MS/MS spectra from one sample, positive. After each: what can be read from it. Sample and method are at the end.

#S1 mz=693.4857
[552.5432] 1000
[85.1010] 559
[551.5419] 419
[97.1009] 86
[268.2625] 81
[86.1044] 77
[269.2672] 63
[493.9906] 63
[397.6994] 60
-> Best ion formula, uncertain: C42H70KO5+. Another ion of the same compound would help confirm this. Much of the strong signal is not assigned to this ion. The spectrum may be mixed. It comes off at 947 s. Collision energy 30.

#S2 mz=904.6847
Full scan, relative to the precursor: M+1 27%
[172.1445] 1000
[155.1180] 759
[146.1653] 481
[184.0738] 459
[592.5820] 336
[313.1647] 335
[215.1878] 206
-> Low-mass fragments fit 172.1445 C8H18N3O+, 155.1180 C8H15N2O+, 146.1653 C7H20N3+. No confident formula. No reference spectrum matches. It comes off at 951 s. Collision energy 30.

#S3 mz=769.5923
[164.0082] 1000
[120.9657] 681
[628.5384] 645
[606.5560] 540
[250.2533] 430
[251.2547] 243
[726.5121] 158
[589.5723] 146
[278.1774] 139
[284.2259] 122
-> Best ion formula, uncertain: C44H83NO7P+. The selected precursor is its M+1 isotope peak. The spectrum may be mixed. It comes off at 953 s. Collision energy 30.

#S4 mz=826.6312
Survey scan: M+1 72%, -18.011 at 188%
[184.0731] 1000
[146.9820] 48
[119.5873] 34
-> Best ion formula, uncertain: C47H89NO8P+. Confidence 0.84. It comes off at 955 s. Collision energy 30.

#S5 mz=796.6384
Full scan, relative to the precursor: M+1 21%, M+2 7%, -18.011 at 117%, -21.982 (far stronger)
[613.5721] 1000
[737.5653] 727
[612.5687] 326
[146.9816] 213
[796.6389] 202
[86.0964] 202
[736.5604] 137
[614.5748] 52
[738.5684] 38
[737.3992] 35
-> Mass differences fit C3H9N to 737.5653. Best ion formula, uncertain: C44H89N2NaO6P+. The selected precursor is its M+1 isotope peak. It comes off at 955 s. Collision energy 30.

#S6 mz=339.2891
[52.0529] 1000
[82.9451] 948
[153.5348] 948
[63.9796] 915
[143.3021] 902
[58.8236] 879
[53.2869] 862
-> Best ion formula, uncertain: C21H39O3+. May be an in-source fragment. Much of the strong signal is not assigned to this ion. It comes off at 960 s. Collision energy 30.

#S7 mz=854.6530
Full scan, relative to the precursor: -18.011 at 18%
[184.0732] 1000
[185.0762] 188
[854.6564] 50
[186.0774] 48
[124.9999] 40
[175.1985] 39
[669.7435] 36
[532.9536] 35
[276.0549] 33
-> Best ion formula, uncertain: C49H91NO8P+. It comes off at 961 s. Collision energy 30.

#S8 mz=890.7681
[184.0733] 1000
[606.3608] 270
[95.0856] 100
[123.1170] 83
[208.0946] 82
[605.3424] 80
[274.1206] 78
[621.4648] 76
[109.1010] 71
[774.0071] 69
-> Low-mass fragments fit 123.1170 C9H15+, 109.1010 C8H13+, 95.0856 C7H11+. No confident formula. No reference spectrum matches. The spectrum may be mixed. It comes off at 962 s. Collision energy 30.

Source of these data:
Species: Caenorhabditis elegans
MS platform: Thermo Orbitrap ID-X Tribrid
This injection: genotype: wild type; time: day 1 adult; material: whole worms (day 1 adults); method: positive mode lipidomics, C18; medium: NGM plates with OP50, 51 mM NaCl; sample source: C.Elegans tissue
Study: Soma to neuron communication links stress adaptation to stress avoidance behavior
